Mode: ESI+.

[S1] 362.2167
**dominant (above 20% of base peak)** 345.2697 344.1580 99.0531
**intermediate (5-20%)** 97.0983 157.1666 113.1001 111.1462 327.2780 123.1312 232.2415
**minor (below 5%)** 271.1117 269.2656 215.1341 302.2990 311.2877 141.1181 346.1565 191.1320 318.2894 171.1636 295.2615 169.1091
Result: The ion is C17H32NO7+. This scan alone may not settle the call. Much of the strong signal is not assigned to this ion. Observed at 5.4 min.

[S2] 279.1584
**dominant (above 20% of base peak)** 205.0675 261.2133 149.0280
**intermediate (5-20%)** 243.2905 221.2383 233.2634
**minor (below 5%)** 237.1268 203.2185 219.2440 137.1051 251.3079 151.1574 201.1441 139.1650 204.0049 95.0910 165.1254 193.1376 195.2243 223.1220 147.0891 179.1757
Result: Ion formula probably C16H23O4+. This scan alone may not settle the call. Much of the strong signal is not assigned to this ion. Observed at 5.6 min.

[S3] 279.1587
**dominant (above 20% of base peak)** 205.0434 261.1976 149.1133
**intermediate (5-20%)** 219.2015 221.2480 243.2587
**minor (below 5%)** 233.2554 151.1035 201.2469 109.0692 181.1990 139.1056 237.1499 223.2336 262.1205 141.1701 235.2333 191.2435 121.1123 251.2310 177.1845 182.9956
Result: The ion is C16H23O4+. This scan alone may not settle the call. Much of the strong signal is not assigned to this ion. Observed at 5.4 min.

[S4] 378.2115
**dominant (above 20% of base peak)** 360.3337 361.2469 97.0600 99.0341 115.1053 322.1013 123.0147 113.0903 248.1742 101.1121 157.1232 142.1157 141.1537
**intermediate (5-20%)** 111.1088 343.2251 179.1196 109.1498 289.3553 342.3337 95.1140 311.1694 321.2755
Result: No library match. Formula: undetermined. Observed at 5.6 min.

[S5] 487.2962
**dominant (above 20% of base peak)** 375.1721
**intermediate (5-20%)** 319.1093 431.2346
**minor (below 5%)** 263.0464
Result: [M+H]+ of C29H43O4P; best candidate, uncertain: CC(C)(C)c1cc2c(c(C(C)(C)C)c1)OP(=O)(O)Oc1c(cc(C(C)(C)C)cc1C(C)(C)C)C2. Class: Organic phosphoric acids and derivatives. (p = 0.54). Observed at 5.2 min.
Ranked candidates for C29H43O4P [M+H]+: CC(C)(C)c1cc2c(c(C(C)(C)C)c1)OP(=O)(O)Oc1c(cc(C(C)(C)C)cc1C(C)(C)C)C2: 54%; CC(C)(C)c1ccc2c(C(C)(C)C)c1Cc1c(C(C)(C)C)ccc(c1C(C)(C)C)OP(=O)(O)O2: 4%; COP1(=O)Oc2c(cc(C(C)(C)C)cc2C(C)(C)C)-c2cc(C(C)(C)C)cc(C(C)(C)C)c2O1: 4%; CC(C)(C)c1cc2c(c(C(C)(C)C)c1)Cc1c(cc(C(C)(C)C)cc1C(C)(C)C)OP(=O)(O)O2: 4%; other: 34%
Fragment ions: 319.1093 C17H20O4P+; 375.1721 C21H28O4P+; 431.2346 C25H36O4P+ loss of C4H8

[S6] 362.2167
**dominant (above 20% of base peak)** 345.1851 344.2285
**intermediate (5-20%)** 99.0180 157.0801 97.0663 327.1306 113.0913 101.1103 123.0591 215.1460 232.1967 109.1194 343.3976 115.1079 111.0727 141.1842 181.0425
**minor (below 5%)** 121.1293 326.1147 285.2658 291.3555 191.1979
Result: The ion is C17H32NO7+. This scan alone may not settle the call. Much of the strong signal is not assigned to this ion. Observed at 5.8 min.

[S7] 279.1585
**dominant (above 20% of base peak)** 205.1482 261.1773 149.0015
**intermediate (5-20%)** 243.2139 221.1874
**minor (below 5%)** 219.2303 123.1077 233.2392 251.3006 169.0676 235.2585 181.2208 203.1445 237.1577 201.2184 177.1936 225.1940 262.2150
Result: Ion formula probably C16H23O4+. Much of the strong signal is not assigned to this ion. Observed at 5.8 min.

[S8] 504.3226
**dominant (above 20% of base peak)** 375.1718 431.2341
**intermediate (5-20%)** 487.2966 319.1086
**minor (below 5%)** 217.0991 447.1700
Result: Ion formula probably C29H47NO4P+. (p = 0.59). Observed at 5.6 min.
Ranked candidates for C29H43O4P [M+NH4]+: CC(C)(C)c1cc2c(c(C(C)(C)C)c1)OP(=O)(O)Oc1c(cc(C(C)(C)C)cc1C(C)(C)C)C2: 47%; other: 53%
Fragment ions: 319.1086 C17H20O4P+; 375.1718 C21H28O4P+; 431.2341 C25H36O4P+ loss of C4H11N; 487.2966 C29H44O4P+ loss of NH3

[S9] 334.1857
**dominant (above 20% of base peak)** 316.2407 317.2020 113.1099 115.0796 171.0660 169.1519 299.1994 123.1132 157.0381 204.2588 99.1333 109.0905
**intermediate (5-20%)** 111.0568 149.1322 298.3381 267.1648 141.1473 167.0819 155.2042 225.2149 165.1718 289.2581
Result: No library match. Formula: undetermined. Fragments with one fitting formula: 167.0819 C8H11N2O2+. Observed at 5.7 min.

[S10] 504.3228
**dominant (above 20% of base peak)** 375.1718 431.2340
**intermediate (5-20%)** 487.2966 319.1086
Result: Ion formula probably C29H47NO4P+. (p = 0.59). Observed at 5.3 min.
Ranked candidates for C29H43O4P [M+NH4]+: CC(C)(C)c1cc2c(c(C(C)(C)C)c1)OP(=O)(O)Oc1c(cc(C(C)(C)C)cc1C(C)(C)C)C2: 47%; other: 53%
Fragment ions: 319.1086 C17H20O4P+; 375.1718 C21H28O4P+; 431.2340 C25H36O4P+ loss of C4H11N; 487.2966 C29H44O4P+ loss of NH3

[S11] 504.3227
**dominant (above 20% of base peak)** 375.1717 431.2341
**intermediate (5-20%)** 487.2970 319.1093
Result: Ion formula probably C29H47NO4P+. (p = 0.59). Observed at 5.7 min.
Ranked candidates for C29H43O4P [M+NH4]+: CC(C)(C)c1cc2c(c(C(C)(C)C)c1)OP(=O)(O)Oc1c(cc(C(C)(C)C)cc1C(C)(C)C)C2: 47%; other: 53%
Fragment ions: 319.1093 C17H20O4P+; 375.1717 C21H28O4P+; 431.2341 C25H36O4P+ loss of C4H11N; 487.2970 C29H44O4P+ loss of NH3

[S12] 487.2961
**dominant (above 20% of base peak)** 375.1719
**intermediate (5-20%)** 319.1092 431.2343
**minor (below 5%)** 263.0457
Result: [M+H]+ of C29H43O4P; best candidate, uncertain: CC(C)(C)c1cc2c(c(C(C)(C)C)c1)OP(=O)(O)Oc1c(cc(C(C)(C)C)cc1C(C)(C)C)C2. Class: Organic phosphoric acids and derivatives. (p = 0.54). Observed at 5.4 min.
Ranked candidates for C29H43O4P [M+H]+: CC(C)(C)c1cc2c(c(C(C)(C)C)c1)OP(=O)(O)Oc1c(cc(C(C)(C)C)cc1C(C)(C)C)C2: 54%; CC(C)(C)c1ccc2c(C(C)(C)C)c1Cc1c(C(C)(C)C)ccc(c1C(C)(C)C)OP(=O)(O)O2: 4%; COP1(=O)Oc2c(cc(C(C)(C)C)cc2C(C)(C)C)-c2cc(C(C)(C)C)cc(C(C)(C)C)c2O1: 4%; CC(C)(C)c1cc2c(c(C(C)(C)C)c1)Cc1c(cc(C(C)(C)C)cc1C(C)(C)C)OP(=O)(O)O2: 4%; other: 34%
Fragment ions: 319.1092 C17H20O4P+; 375.1719 C21H28O4P+; 431.2343 C25H36O4P+ loss of C4H8

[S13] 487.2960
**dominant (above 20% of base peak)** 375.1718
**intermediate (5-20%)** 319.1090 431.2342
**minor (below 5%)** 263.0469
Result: [M+H]+ of C29H43O4P; best candidate, uncertain: CC(C)(C)c1cc2c(c(C(C)(C)C)c1)OP(=O)(O)Oc1c(cc(C(C)(C)C)cc1C(C)(C)C)C2. Class: Organic phosphoric acids and derivatives. (p = 0.54). Observed at 5.6 min.
Ranked candidates for C29H43O4P [M+H]+: CC(C)(C)c1cc2c(c(C(C)(C)C)c1)OP(=O)(O)Oc1c(cc(C(C)(C)C)cc1C(C)(C)C)C2: 54%; CC(C)(C)c1ccc2c(C(C)(C)C)c1Cc1c(C(C)(C)C)ccc(c1C(C)(C)C)OP(=O)(O)O2: 4%; COP1(=O)Oc2c(cc(C(C)(C)C)cc2C(C)(C)C)-c2cc(C(C)(C)C)cc(C(C)(C)C)c2O1: 4%; CC(C)(C)c1cc2c(c(C(C)(C)C)c1)Cc1c(cc(C(C)(C)C)cc1C(C)(C)C)OP(=O)(O)O2: 4%; other: 34%
Fragment ions: 319.1090 C17H20O4P+; 375.1718 C21H28O4P+; 431.2342 C25H36O4P+ loss of C4H8

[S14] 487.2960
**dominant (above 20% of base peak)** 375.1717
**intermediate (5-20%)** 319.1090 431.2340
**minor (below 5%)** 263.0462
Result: [M+H]+ of C29H43O4P; best candidate, uncertain: CC(C)(C)c1cc2c(c(C(C)(C)C)c1)OP(=O)(O)Oc1c(cc(C(C)(C)C)cc1C(C)(C)C)C2. Class: Organic phosphoric acids and derivatives. (p = 0.54). Observed at 5.9 min.
Ranked candidates for C29H43O4P [M+H]+: CC(C)(C)c1cc2c(c(C(C)(C)C)c1)OP(=O)(O)Oc1c(cc(C(C)(C)C)cc1C(C)(C)C)C2: 54%; CC(C)(C)c1ccc2c(C(C)(C)C)c1Cc1c(C(C)(C)C)ccc(c1C(C)(C)C)OP(=O)(O)O2: 4%; COP1(=O)Oc2c(cc(C(C)(C)C)cc2C(C)(C)C)-c2cc(C(C)(C)C)cc(C(C)(C)C)c2O1: 4%; CC(C)(C)c1cc2c(c(C(C)(C)C)c1)Cc1c(cc(C(C)(C)C)cc1C(C)(C)C)OP(=O)(O)O2: 4%; other: 34%
Fragment ions: 319.1090 C17H20O4P+; 375.1717 C21H28O4P+; 431.2340 C25H36O4P+ loss of C4H8

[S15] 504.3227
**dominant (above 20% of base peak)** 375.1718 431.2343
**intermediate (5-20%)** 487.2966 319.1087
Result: Ion formula probably C29H47NO4P+. (p = 0.59). Observed at 5.4 min.
Ranked candidates for C29H43O4P [M+NH4]+: CC(C)(C)c1cc2c(c(C(C)(C)C)c1)OP(=O)(O)Oc1c(cc(C(C)(C)C)cc1C(C)(C)C)C2: 47%; other: 53%
Fragment ions: 319.1087 C17H20O4P+; 375.1718 C21H28O4P+; 431.2343 C25H36O4P+ loss of C4H11N; 487.2966 C29H44O4P+ loss of NH3

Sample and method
Organism or sample type: Homo sapiens
Mass spectrometer: LTQ Orbitrap Velos
Preparation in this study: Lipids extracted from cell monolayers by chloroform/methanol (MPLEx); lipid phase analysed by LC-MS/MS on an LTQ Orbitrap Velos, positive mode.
Material: hepatocarcinoma cell line cells
Extract: chloroform/methanol lipid phase (MPLEx)
Method: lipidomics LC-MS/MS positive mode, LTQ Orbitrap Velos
Treatment: mock infection (no virus)
Time: 8 h
Data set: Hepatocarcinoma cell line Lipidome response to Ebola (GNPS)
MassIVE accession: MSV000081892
